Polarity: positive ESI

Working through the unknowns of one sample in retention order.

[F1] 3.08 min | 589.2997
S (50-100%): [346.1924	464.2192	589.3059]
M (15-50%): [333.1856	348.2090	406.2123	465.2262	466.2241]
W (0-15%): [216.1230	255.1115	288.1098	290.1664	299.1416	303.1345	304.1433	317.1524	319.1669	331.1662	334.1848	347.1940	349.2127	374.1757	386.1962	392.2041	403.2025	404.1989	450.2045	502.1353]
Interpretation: Likely formula C33H40N4O6 ([M+H]+, ion C33H41N4O6+). Likely class: Tetrapyrroles and derivatives.
Chance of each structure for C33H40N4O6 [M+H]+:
- CC=C1C(=CC2=NC(=Cc3[nH]c(CC4NC(=O)C(CC)=C4C)c(C)c3CCC(=O)O)C(CCC(=O)O)=C2C)NC(=O)C1C (in silico), p=10%
- not listed, p=90%

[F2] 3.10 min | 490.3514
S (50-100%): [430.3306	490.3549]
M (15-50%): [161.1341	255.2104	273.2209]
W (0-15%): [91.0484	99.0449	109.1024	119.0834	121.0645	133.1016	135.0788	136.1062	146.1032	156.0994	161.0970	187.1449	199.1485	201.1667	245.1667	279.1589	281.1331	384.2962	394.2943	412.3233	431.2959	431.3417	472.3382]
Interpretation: Precursor loses H2O to 472.3382, C2H4O2 to 430.3306. Tentative composition C29H48NO5+. Likely class: Steroids and steroid derivatives.

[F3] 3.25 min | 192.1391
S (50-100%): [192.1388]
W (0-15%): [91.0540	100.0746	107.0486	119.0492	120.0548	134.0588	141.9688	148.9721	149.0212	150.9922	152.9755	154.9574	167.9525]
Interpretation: Likely formula C12H17NO ([M+H]+, ion C12H18NO+).

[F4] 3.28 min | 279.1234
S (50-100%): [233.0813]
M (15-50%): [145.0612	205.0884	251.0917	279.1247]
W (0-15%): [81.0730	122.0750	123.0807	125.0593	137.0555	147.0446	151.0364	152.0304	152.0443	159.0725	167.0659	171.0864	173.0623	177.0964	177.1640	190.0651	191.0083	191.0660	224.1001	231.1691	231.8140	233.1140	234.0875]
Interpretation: Precursor loses C2H4 to 251.0917, C2H6O to 233.0813. Likely formula C15H18O5 ([M+H]+, ion C15H19O5+). This scan alone may not settle the call.

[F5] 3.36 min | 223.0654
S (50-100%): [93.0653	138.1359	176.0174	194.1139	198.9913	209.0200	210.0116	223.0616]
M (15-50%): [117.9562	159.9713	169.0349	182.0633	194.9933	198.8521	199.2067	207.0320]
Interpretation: Likely metal adduct ion. This scan alone may not settle the call.

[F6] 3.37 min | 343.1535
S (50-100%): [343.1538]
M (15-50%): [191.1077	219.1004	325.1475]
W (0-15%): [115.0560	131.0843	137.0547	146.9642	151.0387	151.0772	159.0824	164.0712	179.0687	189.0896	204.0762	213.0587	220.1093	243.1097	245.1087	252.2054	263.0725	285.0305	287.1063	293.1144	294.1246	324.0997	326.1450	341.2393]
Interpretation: The ion is C20H23O5+.

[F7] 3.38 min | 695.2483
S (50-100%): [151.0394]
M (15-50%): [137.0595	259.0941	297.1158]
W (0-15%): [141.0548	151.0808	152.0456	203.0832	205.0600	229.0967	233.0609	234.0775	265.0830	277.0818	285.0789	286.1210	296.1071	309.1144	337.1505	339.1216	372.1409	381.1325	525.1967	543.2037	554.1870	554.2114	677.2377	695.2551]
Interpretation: Precursor loses H2O to 677.2377. Tentative composition C40H39O11+.

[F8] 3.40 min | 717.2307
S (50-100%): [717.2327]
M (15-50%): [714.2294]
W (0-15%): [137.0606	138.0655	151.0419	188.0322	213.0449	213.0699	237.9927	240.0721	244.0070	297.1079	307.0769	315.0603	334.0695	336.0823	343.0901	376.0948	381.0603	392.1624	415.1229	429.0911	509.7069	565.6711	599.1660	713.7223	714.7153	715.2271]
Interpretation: The ion is C40H38NaO11+. This ion alone may not settle the call.

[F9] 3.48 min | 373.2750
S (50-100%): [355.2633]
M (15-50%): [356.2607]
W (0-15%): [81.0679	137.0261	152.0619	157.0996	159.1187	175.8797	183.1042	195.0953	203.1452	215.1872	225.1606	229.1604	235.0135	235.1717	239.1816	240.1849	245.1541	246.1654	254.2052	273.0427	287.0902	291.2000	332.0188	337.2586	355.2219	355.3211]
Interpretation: Precursor loses H2O to 355.2633. Likely formula C24H36O3 ([M+H]+, ion C24H37O3+). Likely class: Steroids and steroid derivatives.

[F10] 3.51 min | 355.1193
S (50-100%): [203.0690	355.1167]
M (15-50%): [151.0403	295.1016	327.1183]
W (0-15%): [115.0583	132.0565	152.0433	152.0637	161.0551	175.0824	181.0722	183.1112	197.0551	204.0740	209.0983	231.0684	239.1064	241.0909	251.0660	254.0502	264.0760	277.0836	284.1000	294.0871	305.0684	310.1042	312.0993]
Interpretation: Tentative composition C20H19O6+. This scan alone may not settle the call.

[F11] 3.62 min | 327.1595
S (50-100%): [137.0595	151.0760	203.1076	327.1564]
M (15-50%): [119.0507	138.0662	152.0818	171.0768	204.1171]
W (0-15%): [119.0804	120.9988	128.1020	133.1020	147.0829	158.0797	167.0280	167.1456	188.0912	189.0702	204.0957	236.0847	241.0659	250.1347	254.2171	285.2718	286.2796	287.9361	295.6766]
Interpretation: Likely formula C20H22O4 ([M+H]+, ion C20H23O4+).
Chance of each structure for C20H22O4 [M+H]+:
- CC=Cc1cc(OC)c2c(c1)C(C)C(c1ccc(O)c(OC)c1)O2, p=10%
- not listed, p=90%

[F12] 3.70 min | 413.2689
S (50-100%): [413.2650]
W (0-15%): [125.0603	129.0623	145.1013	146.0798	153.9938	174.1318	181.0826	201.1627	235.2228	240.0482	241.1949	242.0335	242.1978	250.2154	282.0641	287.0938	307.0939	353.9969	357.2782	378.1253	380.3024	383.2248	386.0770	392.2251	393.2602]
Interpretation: Tentative composition C24H38NaO4+. This ion alone may not settle the call.

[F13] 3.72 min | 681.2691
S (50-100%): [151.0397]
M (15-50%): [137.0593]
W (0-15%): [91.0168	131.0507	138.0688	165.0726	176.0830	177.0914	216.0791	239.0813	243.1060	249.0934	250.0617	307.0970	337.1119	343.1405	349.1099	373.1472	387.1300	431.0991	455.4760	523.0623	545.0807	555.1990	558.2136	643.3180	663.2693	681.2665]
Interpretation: [M+H]+ of C40H40O10; best candidate, uncertain: Ramonanin B, (rel)-, C=C1C(c2ccc(O)c(OC)c2)OC(c2ccc(O)c(OC)c2)C12CCC1=C(C2)C(c2ccc(O)c(OC)c2)OC1c1ccc(O)c(OC)c1.
Chance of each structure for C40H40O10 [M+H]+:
- Ramonanin B, (rel)-, C=C1C(c2ccc(O)c(OC)c2)OC(c2ccc(O)c(OC)c2)C12CCC1=C(C2)C(c2ccc(O)c(OC)c2)OC1c1ccc(O)c(OC)c1, p=50%
- not listed, p=50%

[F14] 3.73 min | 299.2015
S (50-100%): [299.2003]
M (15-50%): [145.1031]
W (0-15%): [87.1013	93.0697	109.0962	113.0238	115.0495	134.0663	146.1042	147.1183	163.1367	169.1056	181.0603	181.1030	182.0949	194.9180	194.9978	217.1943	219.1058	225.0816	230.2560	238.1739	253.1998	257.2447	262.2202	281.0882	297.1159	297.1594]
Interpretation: Tentative composition C20H27O2+. This scan alone may not settle the call.

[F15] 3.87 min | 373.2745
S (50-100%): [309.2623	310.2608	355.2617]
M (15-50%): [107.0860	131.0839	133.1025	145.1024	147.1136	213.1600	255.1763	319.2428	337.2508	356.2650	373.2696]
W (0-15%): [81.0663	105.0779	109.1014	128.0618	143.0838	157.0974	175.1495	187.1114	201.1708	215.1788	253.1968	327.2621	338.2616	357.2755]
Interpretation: Precursor loses H2O to 355.2617, 3 H2O to 319.2428. The ion is C24H37O3+. This scan alone may not settle the call.

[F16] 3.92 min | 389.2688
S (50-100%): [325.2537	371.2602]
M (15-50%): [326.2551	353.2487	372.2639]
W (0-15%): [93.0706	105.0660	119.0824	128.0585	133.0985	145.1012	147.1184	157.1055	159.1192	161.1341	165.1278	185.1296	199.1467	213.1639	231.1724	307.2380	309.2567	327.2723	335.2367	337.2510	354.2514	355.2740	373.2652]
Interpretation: Precursor loses 2 H2O to 353.2487, 3 H2O to 335.2367, CH2O2 + H2O to 325.2537. [M+H]+ of C24H36O4; a weak lead is 3,12-Diketocholanic acid, CC(CCC(=O)O)C1CCC2C3CCC4CC(=O)CCC4(C)C3CC(=O)C12C or something close to it. Likely class: Steroids and steroid derivatives.
Chance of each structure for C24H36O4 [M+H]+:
- 3,12-Diketocholanic acid, CC(CCC(=O)O)C1CCC2C3CCC4CC(=O)CCC4(C)C3CC(=O)C12C, p=32%
- 7,12-Dioxo-5beta-cholan-24-oic acid, CC(CCC(=O)O)C1CCC2C3C(=O)CC4CCCCC4(C)C3CC(=O)C12C, p=5%
- not listed, p=63%

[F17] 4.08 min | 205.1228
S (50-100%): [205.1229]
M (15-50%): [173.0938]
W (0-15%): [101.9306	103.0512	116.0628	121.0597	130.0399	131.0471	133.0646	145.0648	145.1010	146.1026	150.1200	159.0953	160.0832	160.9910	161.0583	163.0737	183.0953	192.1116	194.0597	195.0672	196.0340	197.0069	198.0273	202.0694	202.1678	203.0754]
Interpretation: Precursor loses C2H4O2 to 145.1010. Tentative composition C13H17O2+.

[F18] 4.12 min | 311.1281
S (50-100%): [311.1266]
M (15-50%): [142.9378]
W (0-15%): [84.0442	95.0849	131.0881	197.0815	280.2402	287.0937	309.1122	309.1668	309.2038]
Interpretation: Low-mass fragments fit 95.0849 C7H11+, 84.0442 C4H6NO+.

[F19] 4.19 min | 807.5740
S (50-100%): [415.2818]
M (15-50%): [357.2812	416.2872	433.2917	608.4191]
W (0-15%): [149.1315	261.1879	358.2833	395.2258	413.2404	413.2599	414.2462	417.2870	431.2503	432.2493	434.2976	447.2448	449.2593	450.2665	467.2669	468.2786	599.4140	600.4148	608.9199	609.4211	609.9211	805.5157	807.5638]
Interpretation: The ion is C48H80NaO8+. This scan alone may not settle the call.
